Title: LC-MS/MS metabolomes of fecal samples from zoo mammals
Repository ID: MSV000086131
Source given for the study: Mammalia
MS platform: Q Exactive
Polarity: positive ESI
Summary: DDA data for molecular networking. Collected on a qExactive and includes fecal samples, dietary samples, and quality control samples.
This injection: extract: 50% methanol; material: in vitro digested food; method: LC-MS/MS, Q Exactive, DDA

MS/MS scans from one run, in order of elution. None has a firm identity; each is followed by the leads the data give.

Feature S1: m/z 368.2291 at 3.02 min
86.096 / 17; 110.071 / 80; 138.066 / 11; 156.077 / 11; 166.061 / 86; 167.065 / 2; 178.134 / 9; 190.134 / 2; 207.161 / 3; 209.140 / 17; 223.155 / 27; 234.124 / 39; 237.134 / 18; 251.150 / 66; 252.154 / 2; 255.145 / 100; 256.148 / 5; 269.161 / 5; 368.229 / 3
[M+H]+ of C17H29N5O4; a weak lead is CCC(C)C(N)C(=O)NC(Cc1cnc[nH]1)C(=O)NC(C(=O)O)C(C)C or something close to it. Class: Polypeptides.
Fragment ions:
- 86.096 C5H12N+
- 110.071 C5H8N3+
- 138.066 C6H8N3O+
- 156.077 C6H10N3O2+
- 166.061 C7H8N3O2+
- 178.134 C10H16N3+
- 209.140 C10H17N4O+
- 223.155 C11H19N4O+
- 234.124 C12H16N3O2+
- 237.134 C11H17N4O2+
- 251.150 C12H19N4O2+
- 255.145 C11H19N4O3+
- 269.161 C12H21N4O3+ (C5H9NO lost)
- 368.229 C17H30N5O4+ precursor

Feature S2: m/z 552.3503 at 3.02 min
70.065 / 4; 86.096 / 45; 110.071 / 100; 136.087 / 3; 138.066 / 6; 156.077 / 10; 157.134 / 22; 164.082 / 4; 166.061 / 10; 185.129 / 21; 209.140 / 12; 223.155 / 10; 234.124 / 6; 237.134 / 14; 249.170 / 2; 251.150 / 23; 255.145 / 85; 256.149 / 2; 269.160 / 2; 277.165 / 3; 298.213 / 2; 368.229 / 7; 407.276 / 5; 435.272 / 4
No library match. Tentative formulas, best first: C26H46N7O6+ 0.09. By mass alone: 157.134 C8H17N2O+, 156.077 C6H10N3O2+, 138.066 C6H8N3O+, 110.071 C5H8N3+, 86.096 C5H12N+. Possible markers: 110.071 (histidine immonium), 86.096 (leucine or isoleucine immonium).

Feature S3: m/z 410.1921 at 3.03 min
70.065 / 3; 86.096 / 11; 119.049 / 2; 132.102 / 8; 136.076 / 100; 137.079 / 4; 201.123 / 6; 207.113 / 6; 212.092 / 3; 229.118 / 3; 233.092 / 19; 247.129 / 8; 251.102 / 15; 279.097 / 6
[M+H]+ of C19H27N3O7; a weak lead is Tyr-Ile-Asp, CCC(C)C(NC(=O)C(N)Cc1ccc(O)cc1)C(=O)NC(CC(=O)O)C(=O)O or something close to it.
Fragment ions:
- 86.096 C5H12N+
- 132.102 C6H14NO2+
- 136.076 C8H10NO+
- 201.123 C9H17N2O3+
- 207.113 C11H15N2O2+
- 233.092 C12H13N2O3+
- 247.129 C10H19N2O5+
- 251.102 C12H15N2O4+
- 279.097 C13H15N2O5+

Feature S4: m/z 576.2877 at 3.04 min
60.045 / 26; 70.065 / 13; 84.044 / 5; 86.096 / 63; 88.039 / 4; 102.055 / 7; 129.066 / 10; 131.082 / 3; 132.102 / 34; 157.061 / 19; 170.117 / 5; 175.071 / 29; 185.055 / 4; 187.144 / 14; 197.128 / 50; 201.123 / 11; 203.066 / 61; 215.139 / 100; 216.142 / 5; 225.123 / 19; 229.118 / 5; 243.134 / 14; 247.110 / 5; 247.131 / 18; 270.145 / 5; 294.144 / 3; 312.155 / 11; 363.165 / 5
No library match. No confident formula. By mass alone: 170.117 C9H16NO2+, 157.061 C6H9N2O3+, 132.102 C6H14NO2+, 129.066 C5H9N2O2+, 102.055 C4H8NO2+, 86.096 C5H12N+, 84.044 C4H6NO+, 70.065 C4H8N+, 60.045 C2H6NO+. Possible markers: 86.096 (leucine or isoleucine immonium).

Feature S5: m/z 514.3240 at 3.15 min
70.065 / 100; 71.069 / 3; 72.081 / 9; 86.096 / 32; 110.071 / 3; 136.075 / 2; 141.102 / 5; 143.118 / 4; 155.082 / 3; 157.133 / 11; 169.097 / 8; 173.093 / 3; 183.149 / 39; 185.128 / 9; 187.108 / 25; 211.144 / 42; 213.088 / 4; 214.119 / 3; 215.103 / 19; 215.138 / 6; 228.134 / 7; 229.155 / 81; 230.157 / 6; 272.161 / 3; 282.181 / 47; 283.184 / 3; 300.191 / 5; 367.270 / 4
Likely formula C24H43N5O7 ([M+H]+, ion C24H44N5O7+). Class: Polypeptides.
Fragment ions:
- 70.065 C4H8N+
- 72.081 C4H10N+
- 86.096 C5H12N+
- 141.102 C7H13N2O+
- 157.133 C8H17N2O+
- 169.097 C8H13N2O2+
- 183.149 C10H19N2O+
- 185.128 C9H17N2O2+
- 187.108 C8H15N2O3+
- 211.144 C11H19N2O2+
- 213.088 C9H13N2O4+
- 215.103 C9H15N2O4+
- 228.134 C10H18N3O3+
- 229.155 C11H21N2O3+
- 282.181 C14H24N3O3+
- 300.191 C14H26N3O4+
- 367.270 C19H35N4O3+

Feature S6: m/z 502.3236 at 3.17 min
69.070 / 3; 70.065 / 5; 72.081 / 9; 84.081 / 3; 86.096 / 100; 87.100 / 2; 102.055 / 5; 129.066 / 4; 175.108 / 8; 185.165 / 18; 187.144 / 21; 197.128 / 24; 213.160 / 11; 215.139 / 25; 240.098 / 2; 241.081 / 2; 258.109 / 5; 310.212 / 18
Best ion formula, uncertain: C23H44N5O7+.
Fragment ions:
- 70.065 C4H8N+
- 72.081 C4H10N+
- 86.096 C5H12N+
- 102.055 C4H8NO2+
- 129.066 C5H9N2O2+
- 175.108 C7H15N2O3+
- 185.165 C10H21N2O+
- 187.144 C9H19N2O2+
- 197.128 C10H17N2O2+
- 213.160 C11H21N2O2+
- 215.139 C10H19N2O3+
- 258.109 C10H16N3O5+
- 310.212 C16H28N3O3+

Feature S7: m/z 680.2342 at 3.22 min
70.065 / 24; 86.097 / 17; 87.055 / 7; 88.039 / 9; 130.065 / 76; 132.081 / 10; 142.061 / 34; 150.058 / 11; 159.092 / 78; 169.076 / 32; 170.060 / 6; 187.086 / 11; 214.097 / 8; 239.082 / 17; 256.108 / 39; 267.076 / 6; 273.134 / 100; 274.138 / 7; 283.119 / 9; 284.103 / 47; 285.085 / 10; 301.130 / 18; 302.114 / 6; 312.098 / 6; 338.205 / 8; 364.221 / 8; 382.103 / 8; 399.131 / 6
[M+H]+ of C28H37N7O11S; a weak lead is CSCCC(NC(=O)C(CC(=O)O)NC(=O)C(CC(=O)O)NC(=O)C(Cc1c[nH]c2ccccc12)NC(=O)C(N)CC(N)=O)C(=O)O or something close to it.
Structure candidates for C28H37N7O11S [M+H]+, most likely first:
- 51% CSCCC(NC(=O)C(CC(=O)O)NC(=O)C(CC(=O)O)NC(=O)C(Cc1c[nH]c2ccccc12)NC(=O)C(N)CC(N)=O)C(=O)O
- 49% something else
Fragment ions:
- 70.065 C4H8N+
- 86.097 C5H12N+
- 87.055 C3H7N2O+
- 88.039 C3H6NO2+
- 130.065 C9H8N+
- 132.081 C9H10N+
- 142.061 C5H8N3O2+
- 150.058 C5H12NO2S+
- 159.092 C10H11N2+
- 187.086 C11H11N2O+

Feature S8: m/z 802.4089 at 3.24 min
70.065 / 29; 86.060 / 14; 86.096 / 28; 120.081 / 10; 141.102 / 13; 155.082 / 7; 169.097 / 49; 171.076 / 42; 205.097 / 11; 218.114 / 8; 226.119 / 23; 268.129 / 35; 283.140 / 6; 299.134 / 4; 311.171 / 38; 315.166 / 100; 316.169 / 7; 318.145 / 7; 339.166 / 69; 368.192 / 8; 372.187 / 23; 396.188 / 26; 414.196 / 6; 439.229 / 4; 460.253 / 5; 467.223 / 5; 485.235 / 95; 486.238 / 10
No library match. No confident formula. By mass alone: 171.076 C7H11N2O3+, 169.097 C8H13N2O2+, 155.082 C7H11N2O2+, 141.102 C7H13N2O+, 120.081 C8H10N+, 86.096 C5H12N+, 86.060 C4H8NO+, 70.065 C4H8N+. Possible markers: 86.096 (leucine or isoleucine immonium), 70.065 (proline immonium).

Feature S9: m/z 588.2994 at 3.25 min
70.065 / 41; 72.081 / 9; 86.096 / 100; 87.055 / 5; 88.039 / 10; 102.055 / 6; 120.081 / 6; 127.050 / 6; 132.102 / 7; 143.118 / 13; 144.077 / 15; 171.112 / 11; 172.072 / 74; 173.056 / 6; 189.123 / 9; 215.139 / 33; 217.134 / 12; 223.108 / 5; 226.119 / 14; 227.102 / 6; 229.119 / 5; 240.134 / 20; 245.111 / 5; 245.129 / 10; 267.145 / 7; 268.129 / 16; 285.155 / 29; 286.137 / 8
Best ion formula, uncertain: C24H42N7O10+.
Structure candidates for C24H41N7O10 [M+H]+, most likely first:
- 9% CCC(C)C(NC(=O)C(CC(N)=O)NC(=O)CN)C(=O)NC(CC(=O)O)C(=O)NCC(=O)NC(CC(C)C)C(=O)O (in silico)
- 3% CCC(C)C(NC(=O)C(CC(=O)O)NC(=O)C(NC(=O)C(CC(N)=O)NC(=O)CN)C(C)CC)C(=O)NCC(=O)O (in silico)
- 88% something else
Fragment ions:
- 70.065 C4H8N+
- 72.081 C4H10N+
- 86.096 C5H12N+
- 87.055 C3H7N2O+
- 88.039 C3H6NO2+
- 102.055 C4H8NO2+
- 120.081 C8H10N+
- 127.050 C5H7N2O2+
- 132.102 C6H14NO2+
- 143.118 C7H15N2O+
- 144.077 C5H10N3O2+
- 171.112 C8H15N2O2+
- 172.072 C6H10N3O3+
- 173.056 C6H9N2O4+
- 189.123 C8H17N2O3+
- 215.139 C10H19N2O3+
- 217.134 C13H17N2O+
- 223.108 C11H15N2O3+
- 226.119 C10H16N3O3+
- 227.102 C10H15N2O4+
- 240.134 C11H18N3O3+
- 245.129 C14H17N2O2+
- 267.145 C12H19N4O3+
- 268.129 C12H18N3O4+
- 285.155 C12H21N4O4+

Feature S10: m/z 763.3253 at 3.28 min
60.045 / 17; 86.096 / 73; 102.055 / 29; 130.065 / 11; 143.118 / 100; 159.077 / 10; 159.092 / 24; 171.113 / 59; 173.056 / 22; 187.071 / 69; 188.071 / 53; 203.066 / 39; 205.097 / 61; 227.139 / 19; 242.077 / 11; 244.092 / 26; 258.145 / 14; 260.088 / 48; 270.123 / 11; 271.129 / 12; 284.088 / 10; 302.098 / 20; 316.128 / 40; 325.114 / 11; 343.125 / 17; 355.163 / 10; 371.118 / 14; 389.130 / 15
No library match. No confident formula. By mass alone: 173.056 C6H9N2O4+, 171.113 C8H15N2O2+, 159.092 C10H11N2+, 159.077 C6H11N2O3+, 143.118 C7H15N2O+, 130.065 C9H8N+, 102.055 C4H8NO2+, 86.096 C5H12N+, 60.045 C2H6NO+. Possible markers: 159.092 (tryptophan immonium), 86.096 (leucine or isoleucine immonium).

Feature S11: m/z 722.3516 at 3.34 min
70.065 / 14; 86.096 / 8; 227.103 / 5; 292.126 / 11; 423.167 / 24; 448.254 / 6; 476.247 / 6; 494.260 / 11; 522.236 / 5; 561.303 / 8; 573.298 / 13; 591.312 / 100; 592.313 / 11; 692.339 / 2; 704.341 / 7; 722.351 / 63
Best ion formula, uncertain: C31H53N7NaO9S+. This ion alone may not settle the call.
Fragment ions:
- 70.065 C4H8N+
- 86.096 C5H12N+
- 227.103 C10H15N2O4+
- 292.126 C12H19N3NaO4+
- 591.312 C26H44N6NaO8+
- 704.341 C31H51N7NaO8S+ (H2O lost)
- 722.351 C31H53N7NaO9S+ precursor

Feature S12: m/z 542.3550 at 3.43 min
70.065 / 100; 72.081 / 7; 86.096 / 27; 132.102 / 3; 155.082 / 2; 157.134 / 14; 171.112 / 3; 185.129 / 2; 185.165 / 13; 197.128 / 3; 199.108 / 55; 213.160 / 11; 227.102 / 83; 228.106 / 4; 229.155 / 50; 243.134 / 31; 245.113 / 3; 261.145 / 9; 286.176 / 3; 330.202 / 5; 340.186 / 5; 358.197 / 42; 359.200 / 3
Likely formula C26H47N5O7 ([M+H]+, ion C26H48N5O7+).
Fragment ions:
- 70.065 C4H8N+
- 72.081 C4H10N+
- 86.096 C5H12N+
- 157.134 C8H17N2O+
- 185.165 C10H21N2O+
- 199.108 C9H15N2O3+
- 213.160 C11H21N2O2+
- 227.102 C10H15N2O4+
- 229.155 C11H21N2O3+
- 243.134 C11H19N2O4+
- 261.145 C11H21N2O5+
- 330.202 C15H28N3O5+
- 340.186 C16H26N3O5+
- 358.197 C16H28N3O6+

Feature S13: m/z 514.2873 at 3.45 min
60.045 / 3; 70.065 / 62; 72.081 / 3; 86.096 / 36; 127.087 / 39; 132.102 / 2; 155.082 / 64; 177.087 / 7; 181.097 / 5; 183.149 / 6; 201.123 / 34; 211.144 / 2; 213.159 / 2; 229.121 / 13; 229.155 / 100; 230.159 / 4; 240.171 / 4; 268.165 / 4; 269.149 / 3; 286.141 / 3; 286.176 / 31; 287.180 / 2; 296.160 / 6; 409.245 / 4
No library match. Tentative formulas, best first: C23H40N5O8+ 0.23. By mass alone: 155.082 C7H11N2O2+, 127.087 C6H11N2O+, 86.096 C5H12N+, 70.065 C4H8N+. Possible markers: 86.096 (leucine or isoleucine immonium), 70.065 (proline immonium).

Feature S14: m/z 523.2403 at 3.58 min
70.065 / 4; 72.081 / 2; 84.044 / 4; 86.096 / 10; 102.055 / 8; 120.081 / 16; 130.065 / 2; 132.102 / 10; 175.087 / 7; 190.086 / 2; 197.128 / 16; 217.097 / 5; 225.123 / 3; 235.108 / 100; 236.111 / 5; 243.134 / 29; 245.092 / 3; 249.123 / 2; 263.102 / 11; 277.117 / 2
Best ion formula, uncertain: C24H35N4O9+.
Fragment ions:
- 70.065 C4H8N+
- 84.044 C4H6NO+
- 86.096 C5H12N+
- 102.055 C4H8NO2+
- 120.081 C8H10N+
- 132.102 C6H14NO2+
- 175.087 C10H11N2O+
- 197.128 C10H17N2O2+
- 217.097 C12H13N2O2+
- 235.108 C12H15N2O3+
- 243.134 C11H19N2O4+
- 263.102 C13H15N2O4+

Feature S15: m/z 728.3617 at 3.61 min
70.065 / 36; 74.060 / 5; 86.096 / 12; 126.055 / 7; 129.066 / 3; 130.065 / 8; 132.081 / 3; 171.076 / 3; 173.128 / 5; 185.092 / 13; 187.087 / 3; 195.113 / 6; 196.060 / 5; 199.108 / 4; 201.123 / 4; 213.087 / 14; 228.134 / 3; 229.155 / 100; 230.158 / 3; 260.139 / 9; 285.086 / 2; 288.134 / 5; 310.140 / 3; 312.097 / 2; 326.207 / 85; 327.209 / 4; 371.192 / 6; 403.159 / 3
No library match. No confident formula. By mass alone: 130.065 C9H8N+, 126.055 C6H8NO2+, 86.096 C5H12N+, 74.060 C3H8NO+, 70.065 C4H8N+. Possible markers: 70.065 (proline immonium).

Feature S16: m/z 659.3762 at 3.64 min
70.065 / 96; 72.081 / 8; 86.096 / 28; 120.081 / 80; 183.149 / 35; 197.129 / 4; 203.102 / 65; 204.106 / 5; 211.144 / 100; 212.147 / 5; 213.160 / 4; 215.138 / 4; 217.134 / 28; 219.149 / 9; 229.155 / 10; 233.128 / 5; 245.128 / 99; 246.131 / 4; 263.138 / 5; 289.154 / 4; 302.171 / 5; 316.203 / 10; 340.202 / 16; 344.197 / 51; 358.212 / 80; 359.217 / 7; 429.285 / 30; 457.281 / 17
Likely formula C33H50N6O8 ([M+H]+, ion C33H51N6O8+). Class: Carboxylic acids and derivatives.
Structure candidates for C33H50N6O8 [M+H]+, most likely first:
- 13% CC(C)CC(NC(=O)C1CCCN1C(=O)C(N)Cc1ccccc1)C(=O)NC(C(=O)N1CCCC1C(=O)NC(CO)C(=O)O)C(C)C (in silico)
- 3% CCC(C)C(NC(=O)C1CCCN1)C(=O)NC(Cc1ccccc1)C(=O)N1CCCC1C(=O)NC(CO)C(=O)NC(C(=O)O)C(C)C (in silico)
- 84% something else
Fragment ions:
- 70.065 C4H8N+
- 72.081 C4H10N+
- 86.096 C5H12N+
- 120.081 C8H10N+
- 183.149 C10H19N2O+
- 197.129 C10H17N2O2+
- 203.102 C8H15N2O4+
- 211.144 C11H19N2O2+
- 213.160 C11H21N2O2+
- 217.134 C13H17N2O+
- 219.149 C13H19N2O+
- 229.155 C11H21N2O3+
- 245.128 C14H17N2O2+
- 263.138 C14H19N2O3+
- 289.154 C16H21N2O3+
- 302.171 C13H24N3O5+
- 316.203 C18H26N3O2+
- 340.202 C20H26N3O2+
- 344.197 C19H26N3O3+
- 358.212 C20H28N3O3+
- 457.281 C25H37N4O4+

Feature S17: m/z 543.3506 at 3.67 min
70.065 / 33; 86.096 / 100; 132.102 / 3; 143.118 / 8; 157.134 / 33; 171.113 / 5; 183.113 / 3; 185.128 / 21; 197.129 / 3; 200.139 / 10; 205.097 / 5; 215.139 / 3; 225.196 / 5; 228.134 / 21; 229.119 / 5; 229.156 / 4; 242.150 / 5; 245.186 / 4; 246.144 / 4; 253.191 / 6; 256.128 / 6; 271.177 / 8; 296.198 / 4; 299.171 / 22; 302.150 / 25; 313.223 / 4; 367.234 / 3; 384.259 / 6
Best ion formula, uncertain: C25H47N6O7+.
Fragment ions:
- 70.065 C4H8N+
- 86.096 C5H12N+
- 143.118 C7H15N2O+
- 157.134 C8H17N2O+
- 171.113 C8H15N2O2+
- 185.128 C9H17N2O2+
- 200.139 C9H18N3O2+
- 205.097 C11H13N2O2+
- 225.196 C13H25N2O+
- 228.134 C10H18N3O3+
- 242.150 C11H20N3O3+
- 253.191 C14H25N2O2+
- 256.128 C11H18N3O4+
- 271.177 C12H23N4O3+
- 296.198 C15H26N3O3+
- 299.171 C13H23N4O4+
- 313.223 C15H29N4O3+
- 384.259 C18H34N5O4+

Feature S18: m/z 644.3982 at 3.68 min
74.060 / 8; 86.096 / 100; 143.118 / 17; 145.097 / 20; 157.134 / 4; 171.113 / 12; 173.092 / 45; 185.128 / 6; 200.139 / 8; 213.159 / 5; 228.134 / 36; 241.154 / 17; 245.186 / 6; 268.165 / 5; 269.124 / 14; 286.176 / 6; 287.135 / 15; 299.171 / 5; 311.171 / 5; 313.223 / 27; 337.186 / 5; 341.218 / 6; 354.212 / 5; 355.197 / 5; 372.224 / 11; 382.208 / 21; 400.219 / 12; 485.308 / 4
Best ion formula, uncertain: C29H54N7O9+.
Fragment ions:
- 74.060 C3H8NO+
- 86.096 C5H12N+
- 143.118 C7H15N2O+
- 145.097 C6H13N2O2+
- 171.113 C8H15N2O2+
- 173.092 C7H13N2O3+
- 185.128 C9H17N2O2+
- 200.139 C9H18N3O2+
- 213.159 C11H21N2O2+
- 228.134 C10H18N3O3+
- 241.154 C12H21N2O3+
- 245.186 C12H25N2O3+
- 268.165 C13H22N3O3+
- 269.124 C11H17N4O4+
- 286.176 C13H24N3O4+
- 311.171 C14H23N4O4+
- 313.223 C15H29N4O3+
- 354.212 C15H32NO8+
- 400.219 C17H30N5O6+
- 485.308 C22H41N6O6+

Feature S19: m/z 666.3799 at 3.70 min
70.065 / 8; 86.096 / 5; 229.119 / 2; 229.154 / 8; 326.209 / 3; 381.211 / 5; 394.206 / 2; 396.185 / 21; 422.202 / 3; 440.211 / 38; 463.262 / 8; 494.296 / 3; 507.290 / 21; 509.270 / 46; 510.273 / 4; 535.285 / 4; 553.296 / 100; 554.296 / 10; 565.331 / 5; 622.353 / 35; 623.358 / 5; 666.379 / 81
Best ion formula, uncertain: C29H53N7NaO9+.
Fragment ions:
- 70.065 C4H8N+
- 86.096 C5H12N+
- 229.154 C11H21N2O3+
- 396.185 C15H27N5NaO6+
- 463.262 C19H40N2NaO9+
- 507.290 C22H40N6NaO6+
- 509.270 C21H38N6NaO7+
- 553.296 C23H42N6NaO8+
- 565.331 C25H46N6NaO7+
- 622.353 C27H49N7NaO8+ (C2H4O lost)
- 666.379 C29H53N7NaO9+ precursor
